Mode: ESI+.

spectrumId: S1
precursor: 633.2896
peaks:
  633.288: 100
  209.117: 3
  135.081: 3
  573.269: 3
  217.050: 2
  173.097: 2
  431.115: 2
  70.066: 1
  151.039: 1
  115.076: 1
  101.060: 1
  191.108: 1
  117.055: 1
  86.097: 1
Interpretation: Precursor loses C2H4O2 to 573.269. Low-mass fragments fit 117.055 C5H9O3+, 115.076 C6H11O2+, 101.060 C5H9O2+, 86.097 C5H12N+, 70.066 C4H8N+. Possible markers: 86.097 (leucine or isoleucine immonium), 70.066 (proline immonium). No confident formula. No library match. tR 6.0 min.

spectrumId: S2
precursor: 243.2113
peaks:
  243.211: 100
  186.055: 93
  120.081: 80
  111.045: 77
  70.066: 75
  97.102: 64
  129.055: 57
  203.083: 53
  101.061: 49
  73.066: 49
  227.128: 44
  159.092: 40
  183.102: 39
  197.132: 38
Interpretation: Low-mass fragments fit 97.102 C7H13+. No confident formula. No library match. tR 6.0 min.

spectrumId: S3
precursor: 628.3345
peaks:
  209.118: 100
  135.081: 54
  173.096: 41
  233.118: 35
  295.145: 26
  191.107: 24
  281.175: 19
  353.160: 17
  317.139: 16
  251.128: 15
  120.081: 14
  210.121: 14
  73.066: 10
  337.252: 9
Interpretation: Low-mass fragments fit 120.081 C8H10N+, 73.066 C4H9O+. No confident formula. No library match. tR 6.0 min.

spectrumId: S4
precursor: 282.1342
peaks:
  107.050: 100  # C7H7O+
  113.060: 96  # C6H9O2+
  265.107: 41  # C14H17O5+
  85.066: 16  # C5H9O+
  135.081: 12
  236.127: 11
  108.053: 8
  121.065: 8
  105.071: 7  # C8H9+
  266.110: 7
  114.063: 6
  83.050: 6  # C5H7O+
  73.066: 6  # C4H9O+
  101.061: 5  # C5H9O2+
Interpretation: Best ion formula, uncertain: C14H20NO5+. Confidence 0.65. tR 6.0 min.

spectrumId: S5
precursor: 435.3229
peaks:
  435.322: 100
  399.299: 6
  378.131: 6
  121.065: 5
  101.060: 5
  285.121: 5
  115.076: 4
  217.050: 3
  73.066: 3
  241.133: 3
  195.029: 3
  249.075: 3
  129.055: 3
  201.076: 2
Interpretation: Low-mass fragments fit 129.055 C6H9O3+, 115.076 C6H11O2+, 101.060 C5H9O2+. No confident formula. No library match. tR 6.1 min.

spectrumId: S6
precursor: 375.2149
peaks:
  209.118: 100  # C12H17O3+
  135.081: 59
  375.214: 53  # C20H32NaO5+ (precursor)
  357.204: 9  # C20H30NaO4+
  166.123: 4
  143.071: 3
  115.076: 3
  181.086: 3
  101.060: 3
  361.165: 3
  105.071: 2
  73.066: 2
  121.065: 2
  165.091: 2
Interpretation: Likely formula C20H32O5 ([M+Na]+, ion C20H32NaO5+). This ion alone may not settle the call. Confidence 0.87. tR 6.1 min.

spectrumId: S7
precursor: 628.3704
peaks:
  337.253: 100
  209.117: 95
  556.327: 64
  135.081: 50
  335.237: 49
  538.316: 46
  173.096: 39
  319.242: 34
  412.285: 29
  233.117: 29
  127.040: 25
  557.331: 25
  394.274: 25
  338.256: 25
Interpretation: Low-mass fragments fit 127.040 C6H7O3+. Candidate ion formulas, none certain: C32H54NO11+, score 0.24. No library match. tR 6.1 min.

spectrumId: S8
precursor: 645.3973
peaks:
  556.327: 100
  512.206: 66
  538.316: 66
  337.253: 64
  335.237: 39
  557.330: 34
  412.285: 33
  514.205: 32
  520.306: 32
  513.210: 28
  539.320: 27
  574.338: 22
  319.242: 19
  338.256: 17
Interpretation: No confident formula. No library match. tR 6.1 min.

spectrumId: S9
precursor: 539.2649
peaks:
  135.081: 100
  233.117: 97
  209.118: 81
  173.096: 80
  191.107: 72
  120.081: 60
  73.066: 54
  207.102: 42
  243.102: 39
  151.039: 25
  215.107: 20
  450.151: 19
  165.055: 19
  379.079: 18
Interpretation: Low-mass fragments fit 120.081 C8H10N+, 73.066 C4H9O+. Possible markers: 120.081 (phenylalanine immonium). No confident formula. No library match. tR 6.1 min.

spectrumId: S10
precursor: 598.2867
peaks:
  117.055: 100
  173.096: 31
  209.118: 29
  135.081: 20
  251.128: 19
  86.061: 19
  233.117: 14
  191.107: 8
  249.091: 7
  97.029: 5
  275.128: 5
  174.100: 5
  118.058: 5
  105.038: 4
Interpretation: Low-mass fragments fit 117.055 C5H9O3+, 97.029 C5H5O2+, 86.061 C4H8NO+. No confident formula. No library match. tR 6.1 min.

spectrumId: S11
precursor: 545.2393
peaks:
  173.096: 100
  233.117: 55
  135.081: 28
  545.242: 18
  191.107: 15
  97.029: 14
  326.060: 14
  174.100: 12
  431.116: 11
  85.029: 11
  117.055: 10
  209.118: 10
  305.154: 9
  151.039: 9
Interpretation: Low-mass fragments fit 117.055 C5H9O3+, 97.029 C5H5O2+, 85.029 C4H5O2+. Candidate ion formulas, none certain: C33H34N2NaO4+, score 0.28. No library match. tR 6.1 min.

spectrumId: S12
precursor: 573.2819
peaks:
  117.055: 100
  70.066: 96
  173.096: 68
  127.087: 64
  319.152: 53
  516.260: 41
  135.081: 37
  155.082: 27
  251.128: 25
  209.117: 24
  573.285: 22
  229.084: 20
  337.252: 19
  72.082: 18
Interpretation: Low-mass fragments fit 127.087 C6H11N2O+, 117.055 C5H9O3+, 72.082 C4H10N+, 70.066 C4H8N+. Possible markers: 70.066 (proline immonium). No confident formula. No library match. tR 6.1 min.

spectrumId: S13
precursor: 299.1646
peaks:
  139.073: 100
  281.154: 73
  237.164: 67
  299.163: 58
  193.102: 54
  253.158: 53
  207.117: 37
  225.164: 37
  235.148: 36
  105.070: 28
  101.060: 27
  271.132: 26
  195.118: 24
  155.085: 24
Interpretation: Low-mass fragments fit 155.085 C12H11+, 105.070 C8H9+, 101.060 C5H9O2+. No confident formula. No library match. tR 6.2 min.

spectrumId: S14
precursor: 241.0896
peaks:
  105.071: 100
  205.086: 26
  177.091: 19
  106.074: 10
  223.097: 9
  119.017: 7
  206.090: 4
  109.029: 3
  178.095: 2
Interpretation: Candidate ion formulas, none certain: C12H17O3S+, score 0.64. If C12H17O3S+: peaks explained: 205.086 C12H13O3+, 177.091 C11H13O2+, 119.017 C4H7O2S+, 105.071 C8H9+. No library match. tR 6.2 min.

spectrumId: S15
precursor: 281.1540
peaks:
  281.155: 100  # C19H21O2+ (precursor)
  237.164: 48  # C18H21+
  151.112: 46  # C10H15O+
  105.071: 35  # C8H9+
  235.148: 30  # C18H19+
  195.117: 28  # C15H15+
  209.133: 25  # C16H17+
  90.056: 24
  207.117: 20  # C16H15+
  155.086: 19  # C12H11+
  121.065: 18
  135.081: 17
  253.159: 15  # C18H21O+
  193.102: 15  # C15H13+
Interpretation: Best ion formula, uncertain: C19H21O2+. Confidence 0.65. tR 6.2 min.

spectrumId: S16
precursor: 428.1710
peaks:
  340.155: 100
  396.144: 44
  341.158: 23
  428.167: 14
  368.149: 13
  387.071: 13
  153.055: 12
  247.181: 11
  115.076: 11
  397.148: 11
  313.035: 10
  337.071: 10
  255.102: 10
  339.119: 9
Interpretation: Reads as metal adduct ion. Confidence 0.61. tR 6.2 min.

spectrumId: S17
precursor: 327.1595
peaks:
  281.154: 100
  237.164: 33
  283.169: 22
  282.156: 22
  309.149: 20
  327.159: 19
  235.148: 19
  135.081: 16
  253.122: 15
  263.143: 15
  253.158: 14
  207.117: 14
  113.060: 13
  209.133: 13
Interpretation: Low-mass fragments fit 113.060 C6H9O2+. No confident formula. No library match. tR 6.2 min.

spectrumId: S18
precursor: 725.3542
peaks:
  299.164: 100  # C19H23O3+
  345.170: 84  # C20H25O5+
  281.154: 63  # C19H21O2+
  327.159: 54  # C20H23O4+
  255.174: 34  # C18H23O+
  283.170: 28  # C19H23O2+
  253.159: 24  # C18H21O+
  300.168: 21
  271.169: 19  # C18H23O2+
  346.174: 18
  309.150: 15  # C20H21O3+
  282.157: 13
  317.175: 12  # C19H25O4+
  237.164: 12  # C18H21+
Interpretation: Best ion formula, uncertain: C40H53O12+. Confidence 0.83. tR 6.2 min.

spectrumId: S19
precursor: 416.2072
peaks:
  115.076: 100  # C6H11O2+
  336.160: 42  # C21H22NO3+
  211.112: 27  # C15H15O+
  217.050: 25  # C12H9O4+
  384.181: 23  # C22H26NO5+
  241.123: 23  # C16H17O2+
  151.039: 22  # C8H7O3+
  213.128: 19  # C15H17O+
  318.149: 18  # C21H20NO2+
  135.045: 18  # C8H7O2+
  101.060: 17  # C5H9O2+
  121.065: 17
  170.045: 16  # C7H8NO4+
  73.066: 16  # C4H9O+
Interpretation: Likely formula C23H29NO6 ([M+H]+, ion C23H30NO6+). Confidence 0.80. tR 6.2 min.
Structure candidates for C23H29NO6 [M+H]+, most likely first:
CC=C(C=C(C)C=C(C)C=CC=C(C)C(=O)C1C(=O)NC2(O)CCOC12)C(=O)OC (14%)
none of these (86%)

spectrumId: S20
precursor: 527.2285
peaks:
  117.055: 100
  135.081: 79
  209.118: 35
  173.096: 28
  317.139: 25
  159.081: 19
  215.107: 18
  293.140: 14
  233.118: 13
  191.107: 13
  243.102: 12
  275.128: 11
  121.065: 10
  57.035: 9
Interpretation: Low-mass fragments fit 117.055 C5H9O3+, 57.035 C3H5O+. Candidate ion formulas, none certain: C29H35O9+, score 0.49. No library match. tR 6.2 min.

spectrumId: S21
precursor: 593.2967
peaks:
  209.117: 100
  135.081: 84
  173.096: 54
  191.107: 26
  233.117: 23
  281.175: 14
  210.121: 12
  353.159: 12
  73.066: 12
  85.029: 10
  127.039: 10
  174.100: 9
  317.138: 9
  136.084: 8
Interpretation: Low-mass fragments fit 127.039 C6H7O3+, 85.029 C4H5O2+, 73.066 C4H9O+. No confident formula. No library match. tR 6.2 min.

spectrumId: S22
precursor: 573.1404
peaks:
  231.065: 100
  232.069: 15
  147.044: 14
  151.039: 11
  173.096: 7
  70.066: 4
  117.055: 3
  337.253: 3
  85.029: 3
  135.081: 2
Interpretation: Candidate ion formulas, none certain: C19H29N2O18+, score 0.23. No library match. tR 6.2 min.

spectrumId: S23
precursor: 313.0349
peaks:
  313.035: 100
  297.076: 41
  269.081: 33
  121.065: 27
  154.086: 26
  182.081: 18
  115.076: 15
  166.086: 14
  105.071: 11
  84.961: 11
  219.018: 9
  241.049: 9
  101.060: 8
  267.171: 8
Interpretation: Low-mass fragments fit 105.071 C8H9+, 101.060 C5H9O2+. No confident formula. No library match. tR 6.2 min.

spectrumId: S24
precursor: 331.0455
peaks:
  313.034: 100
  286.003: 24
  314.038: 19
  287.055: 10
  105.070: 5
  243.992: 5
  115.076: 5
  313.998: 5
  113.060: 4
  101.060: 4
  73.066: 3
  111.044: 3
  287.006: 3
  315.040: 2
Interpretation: Candidate ion formulas, none certain: C16H11O8+, score 0.90. If C16H11O8+: main product ions: 313.034 C16H9O7+, 287.055 C15H11O6+. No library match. tR 6.2 min.

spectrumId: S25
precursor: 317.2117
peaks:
  271.206: 100  # C19H27O+
  299.201: 53  # C20H27O2+
  273.171: 35
  137.097: 31  # C9H13O+
  101.061: 26  # C5H9O2+
  253.195: 24  # C19H25+
  272.209: 24
  243.211: 23  # C18H27+
  165.091: 23  # C10H13O2+
  273.039: 22
  206.093: 20
  275.055: 19
  73.066: 19  # C4H9O+
  317.211: 16  # C20H29O3+ (precursor)
Interpretation: Likely formula C20H28O3 ([M+H]+, ion C20H29O3+). Confidence 0.84. tR 6.2 min.
Structure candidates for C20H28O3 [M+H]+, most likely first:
Gibberellin A12 aldehyde, C=C1CC23CC1CCC2C1(C)CCCC(C)(C(=O)O)C1C3C=O (19%)
C=C1C(=O)C23CCC4C(C)(C(=O)O)CCCC4(C)C2CCC1C3 (5%)
12-hydroxy-kaura-9(11),16-dien-18-oic acid, C=C1CC23CCC4C(C)(C(=O)O)CCCC4(C)C2=CC(O)C1C3 (4%)
none of these (72%)

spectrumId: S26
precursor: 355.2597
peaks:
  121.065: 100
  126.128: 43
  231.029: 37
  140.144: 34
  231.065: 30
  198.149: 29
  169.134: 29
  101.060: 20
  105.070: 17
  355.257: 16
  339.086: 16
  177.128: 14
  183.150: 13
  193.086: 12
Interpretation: Low-mass fragments fit 140.144 C9H18N+, 126.128 C8H16N+, 105.070 C8H9+, 101.060 C5H9O2+. No confident formula. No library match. tR 6.2 min.

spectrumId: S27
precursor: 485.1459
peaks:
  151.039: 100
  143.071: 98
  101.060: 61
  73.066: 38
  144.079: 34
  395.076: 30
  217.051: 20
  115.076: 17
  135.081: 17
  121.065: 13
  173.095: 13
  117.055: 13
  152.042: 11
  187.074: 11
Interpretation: Low-mass fragments fit 117.055 C5H9O3+, 101.060 C5H9O2+, 73.066 C4H9O+. No confident formula. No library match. tR 6.2 min.

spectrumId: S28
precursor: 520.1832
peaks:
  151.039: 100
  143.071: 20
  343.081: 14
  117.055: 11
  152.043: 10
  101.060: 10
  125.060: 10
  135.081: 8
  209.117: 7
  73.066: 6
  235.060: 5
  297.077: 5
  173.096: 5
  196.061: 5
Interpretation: Low-mass fragments fit 143.071 C7H11O3+, 125.060 C7H9O2+, 117.055 C5H9O3+, 101.060 C5H9O2+, 73.066 C4H9O+. Candidate ion formulas, none certain: C25H30NO11+, score 0.19. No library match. tR 6.2 min.

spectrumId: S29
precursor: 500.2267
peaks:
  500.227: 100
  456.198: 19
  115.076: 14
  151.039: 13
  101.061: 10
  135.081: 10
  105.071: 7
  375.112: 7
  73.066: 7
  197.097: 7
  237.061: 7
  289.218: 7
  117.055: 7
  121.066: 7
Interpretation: Low-mass fragments fit 117.055 C5H9O3+, 115.076 C6H11O2+, 105.071 C8H9+, 101.061 C5H9O2+, 73.066 C4H9O+. No confident formula. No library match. tR 6.3 min.

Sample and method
Sample origin: Fusarium fujikuroi
MS platform: Q Exactive
Sample: medium: low-nitrogen ICI medium (6 mM NH4NO3); treatment: conditioned medium of R. solanacearum GMI1000 (ralsolamycin producer); material: culture extract
Dataset: Fusarium
Repository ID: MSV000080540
